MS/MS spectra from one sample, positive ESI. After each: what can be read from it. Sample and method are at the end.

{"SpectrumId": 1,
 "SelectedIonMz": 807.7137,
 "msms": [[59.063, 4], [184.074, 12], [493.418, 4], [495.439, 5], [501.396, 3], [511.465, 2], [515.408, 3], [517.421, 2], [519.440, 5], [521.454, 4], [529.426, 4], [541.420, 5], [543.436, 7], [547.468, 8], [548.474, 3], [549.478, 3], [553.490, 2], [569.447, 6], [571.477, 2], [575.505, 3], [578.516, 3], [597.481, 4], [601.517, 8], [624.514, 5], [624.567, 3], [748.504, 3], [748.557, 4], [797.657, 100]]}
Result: Ion formula probably C49H95N2O6+. Another ion of the same compound would help confirm this. Retention time: 589 s.

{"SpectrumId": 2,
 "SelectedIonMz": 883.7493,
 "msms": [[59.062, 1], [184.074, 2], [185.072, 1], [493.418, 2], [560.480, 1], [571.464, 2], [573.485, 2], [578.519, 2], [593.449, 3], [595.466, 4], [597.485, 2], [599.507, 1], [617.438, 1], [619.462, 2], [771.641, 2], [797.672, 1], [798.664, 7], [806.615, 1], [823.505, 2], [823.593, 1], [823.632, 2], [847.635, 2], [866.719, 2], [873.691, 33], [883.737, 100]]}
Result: Ion formula C55H99N2O6+; adduct and structure open. Another ion of the same compound would help confirm this. Retention time: 587 s.

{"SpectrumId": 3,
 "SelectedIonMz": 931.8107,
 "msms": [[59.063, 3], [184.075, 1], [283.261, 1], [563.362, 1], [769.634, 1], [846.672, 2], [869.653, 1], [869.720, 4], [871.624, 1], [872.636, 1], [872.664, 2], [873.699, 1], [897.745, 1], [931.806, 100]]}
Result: Ion formula probably C57H107N2O7+. Another ion of the same compound would help confirm this. Retention time: 572 s.

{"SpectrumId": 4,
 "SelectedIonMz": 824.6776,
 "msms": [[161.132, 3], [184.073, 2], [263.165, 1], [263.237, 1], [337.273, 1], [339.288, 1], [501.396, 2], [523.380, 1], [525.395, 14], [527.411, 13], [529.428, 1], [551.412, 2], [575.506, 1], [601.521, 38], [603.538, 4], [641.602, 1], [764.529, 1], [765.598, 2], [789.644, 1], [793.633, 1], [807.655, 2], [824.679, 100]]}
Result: Ion formula probably C52H90NO6+. Retention time: 567 s.
Annotated peaks: m/z 161.132 C12H17+ | m/z 501.396 C32H53O4+ | m/z 525.395 C34H53O4+ | m/z 527.411 C34H55O4+ | m/z 551.412 C36H55O4+ | m/z 601.521 C39H69O4+ | m/z 603.538 C39H71O4+ | m/z 765.598 C49H81O6+ loss of C3H9N | m/z 807.655 C52H87O6+ loss of NH3 | m/z 824.679 C52H90NO6+ (precursor)

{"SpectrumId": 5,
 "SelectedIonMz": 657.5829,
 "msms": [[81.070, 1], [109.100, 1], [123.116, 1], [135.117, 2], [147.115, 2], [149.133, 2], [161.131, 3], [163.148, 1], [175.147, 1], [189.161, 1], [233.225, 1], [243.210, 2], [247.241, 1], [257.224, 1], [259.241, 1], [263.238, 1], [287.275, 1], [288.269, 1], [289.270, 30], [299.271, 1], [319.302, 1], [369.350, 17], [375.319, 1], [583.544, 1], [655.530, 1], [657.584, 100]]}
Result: Small ions: 149.133 C11H17+, 135.117 C10H15+. Formula: undetermined. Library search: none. Retention time: 653 s.

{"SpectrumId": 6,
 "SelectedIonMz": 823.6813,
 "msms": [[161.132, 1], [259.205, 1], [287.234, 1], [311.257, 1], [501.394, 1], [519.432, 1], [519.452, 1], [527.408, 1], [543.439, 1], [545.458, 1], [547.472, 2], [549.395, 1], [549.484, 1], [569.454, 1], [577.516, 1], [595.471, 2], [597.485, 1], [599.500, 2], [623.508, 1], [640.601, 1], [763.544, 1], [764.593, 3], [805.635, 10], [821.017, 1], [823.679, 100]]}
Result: Ion formula probably C53H91O6+. Retention time: 574 s.

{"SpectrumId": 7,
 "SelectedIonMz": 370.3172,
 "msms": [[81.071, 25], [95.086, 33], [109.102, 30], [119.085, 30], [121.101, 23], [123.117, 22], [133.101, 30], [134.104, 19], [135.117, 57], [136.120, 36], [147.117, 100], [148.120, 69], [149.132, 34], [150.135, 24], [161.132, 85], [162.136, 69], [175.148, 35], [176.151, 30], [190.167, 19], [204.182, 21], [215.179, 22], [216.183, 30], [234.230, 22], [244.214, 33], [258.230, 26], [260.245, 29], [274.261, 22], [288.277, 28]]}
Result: Small ions: 121.101 C9H13+, 109.102 C8H13+, 95.086 C7H11+, 81.071 C6H9+. Formula: undetermined. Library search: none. Retention time: 644 s.

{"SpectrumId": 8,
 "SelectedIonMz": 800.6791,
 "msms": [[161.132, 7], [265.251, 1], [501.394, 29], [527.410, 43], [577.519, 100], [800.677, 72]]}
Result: Ion formula probably C50H90NO6+. Retention time: 577 s.
Annotated peaks: m/z 161.132 C12H17+ | m/z 501.394 C32H53O4+ | m/z 527.410 C34H55O4+ | m/z 577.519 C37H69O4+ | m/z 800.677 C50H90NO6+ (precursor)

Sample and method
Organism: Homo sapiens
Preparation in this study: Serum lipid extraction.
Study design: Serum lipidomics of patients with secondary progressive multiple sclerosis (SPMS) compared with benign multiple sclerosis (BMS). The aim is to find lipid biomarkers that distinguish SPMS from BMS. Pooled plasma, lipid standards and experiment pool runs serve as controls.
Sample: method: LC-QTOF positive mode; clinical group: benign multiple sclerosis; material: serum
Study: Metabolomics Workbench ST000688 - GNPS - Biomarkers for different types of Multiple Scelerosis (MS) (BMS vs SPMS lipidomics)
Keywords: Metabolomics Workbench, ST000688, MS analysis
